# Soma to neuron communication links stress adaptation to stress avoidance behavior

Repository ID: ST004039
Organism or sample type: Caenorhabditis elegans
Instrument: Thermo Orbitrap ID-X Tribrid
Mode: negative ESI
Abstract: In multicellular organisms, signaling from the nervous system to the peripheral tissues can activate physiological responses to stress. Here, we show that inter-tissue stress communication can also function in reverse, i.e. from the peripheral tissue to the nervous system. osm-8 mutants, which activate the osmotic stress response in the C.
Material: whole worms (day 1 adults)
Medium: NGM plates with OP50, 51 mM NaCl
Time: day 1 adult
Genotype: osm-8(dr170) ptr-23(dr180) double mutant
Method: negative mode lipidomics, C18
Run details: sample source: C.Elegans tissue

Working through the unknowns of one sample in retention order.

spec = Spectrum(id=1, collisionEnergy=30, rtS=194, pepmass=429.2125, peak_list=[(369.087, 0.29), (118.607, 0.17), (117.474, 0.15), (116.262, 0.14), (103.629, 0.16), (59.014, 1.00, "C2H3O2-")])
ID: Best ion formula, uncertain: C21H33O9-. This scan alone may not settle the call. (p = 0.83) The spectrum may be mixed.

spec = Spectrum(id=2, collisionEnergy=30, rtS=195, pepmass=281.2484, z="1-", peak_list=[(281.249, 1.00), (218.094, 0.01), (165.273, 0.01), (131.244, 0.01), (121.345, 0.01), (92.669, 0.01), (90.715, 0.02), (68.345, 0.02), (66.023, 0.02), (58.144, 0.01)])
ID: Ion formula C18H33O2-; adduct and structure open. This scan alone may not settle the call.

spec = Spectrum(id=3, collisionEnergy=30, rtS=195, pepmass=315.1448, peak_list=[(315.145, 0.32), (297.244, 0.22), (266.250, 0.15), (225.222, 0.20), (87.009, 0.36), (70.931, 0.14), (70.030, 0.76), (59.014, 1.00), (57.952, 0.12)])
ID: Best ion formula, uncertain: C15H23O7-. This scan alone may not settle the call. The spectrum may be mixed.

spec = Spectrum(id=4, collisionEnergy=30, rtS=195, pepmass=957.5936, z="1-", peak_list=[(478.294, 0.22, "C23H45NO7P-"), (341.017, 0.06), (281.249, 1.00, "C18H33O2-"), (278.730, 0.05), (156.166, 0.05)])
ID: Best ion formula, uncertain: C46H91N2O14P2-. This scan alone may not settle the call. (p = 0.82)

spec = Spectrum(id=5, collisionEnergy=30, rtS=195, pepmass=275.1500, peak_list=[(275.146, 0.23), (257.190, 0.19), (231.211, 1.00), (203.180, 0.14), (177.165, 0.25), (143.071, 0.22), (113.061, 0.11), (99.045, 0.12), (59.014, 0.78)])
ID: Best ion formula, uncertain: C13H23O6-. This scan alone may not settle the call. The spectrum may be mixed.

spec = Spectrum(id=6, collisionEnergy=30, rtS=195, pepmass=359.2073, peak_list=[(349.199, 0.09), (299.192, 0.10), (299.151, 0.11), (129.922, 0.11), (100.963, 0.10), (87.009, 0.22, "C3H3O3-"), (61.988, 0.17), (59.014, 1.00, "C2H3O2-")])
ID: Ion formula C18H31O7-; adduct and structure open. This scan alone may not settle the call. (p = 0.96) The spectrum may be mixed.

spec = Spectrum(id=7, collisionEnergy=30, rtS=195, pepmass=415.2335, peak_list=[(415.234, 0.20, "C21H35O8- (precursor)"), (385.459, 0.14), (205.242, 0.15), (170.198, 0.17), (110.018, 0.15), (87.009, 0.21, "C3H3O3-"), (59.014, 1.00, "C2H3O2-")])
ID: Best ion formula, uncertain: C21H35O8-. (p = 0.61) The spectrum may be mixed.
Possible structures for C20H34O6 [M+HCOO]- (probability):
- Platenolide II, CCC1CC(C)C(O)C=CC=CCC(C)OC(=O)CC(O)C(OC)C1O (0.16)
- something else (0.84)

spec = Spectrum(id=8, collisionEnergy=30, rtS=195, pepmass=477.2339, peak_list=[(281.249, 1.00, "C18H33O2-"), (59.014, 0.06, "C2H3O2-")])
ID: Best ion formula, uncertain: C22H37O11-. This scan alone may not settle the call. (p = 0.80)

spec = Spectrum(id=9, collisionEnergy=30, rtS=195, pepmass=349.1500, peak_list=[(308.524, 0.48), (212.280, 0.47), (59.014, 1.00, "C2H3O2-")])
ID: Ion formula C15H25O9-; adduct and structure open. This ion alone may not settle the call. (p = 0.97)

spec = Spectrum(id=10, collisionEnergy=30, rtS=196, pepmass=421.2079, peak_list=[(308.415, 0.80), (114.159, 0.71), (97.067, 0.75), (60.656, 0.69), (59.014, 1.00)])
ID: Best ion formula, uncertain: C19H33O10-. This scan alone may not settle the call. Some main peaks are unassigned, so the spectrum may be mixed.

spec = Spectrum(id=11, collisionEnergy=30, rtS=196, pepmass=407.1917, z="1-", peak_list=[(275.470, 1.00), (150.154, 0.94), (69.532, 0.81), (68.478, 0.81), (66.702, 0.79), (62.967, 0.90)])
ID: Best ion formula, uncertain: C18H31O10-. This scan alone may not settle the call. Some main peaks are unassigned, so the spectrum may be mixed.

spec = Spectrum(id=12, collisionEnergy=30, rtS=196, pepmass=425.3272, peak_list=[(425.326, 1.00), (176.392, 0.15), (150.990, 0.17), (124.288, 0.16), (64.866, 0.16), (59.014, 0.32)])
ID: Ion formula C25H45O5-; adduct and structure open. This scan alone may not settle the call. The spectrum may be mixed.

spec = Spectrum(id=13, collisionEnergy=30, rtS=196, pepmass=402.2860, peak_list=[(289.912, 0.22), (280.229, 0.58), (87.009, 0.29, "C3H3O3-"), (86.104, 0.23), (71.032, 0.19), (59.014, 1.00, "C2H3O2-")])
ID: Best ion formula, uncertain: C21H40NO6-. (p = 0.66)

spec = Spectrum(id=14, collisionEnergy=30, rtS=196, pepmass=329.1603, peak_list=[(329.162, 0.39, "C16H25O7- (precursor)"), (295.230, 0.19), (143.071, 0.20, "C7H11O3-"), (87.009, 0.51, "C3H3O3-"), (59.014, 1.00, "C2H3O2-")])
ID: Best ion formula, uncertain: C16H25O7-. This scan alone may not settle the call. (p = 0.83) The spectrum may be mixed.

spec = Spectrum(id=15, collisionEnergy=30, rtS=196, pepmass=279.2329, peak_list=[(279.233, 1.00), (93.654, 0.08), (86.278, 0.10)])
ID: Ion formula C18H31O2-; adduct and structure open. This scan alone may not settle the call.
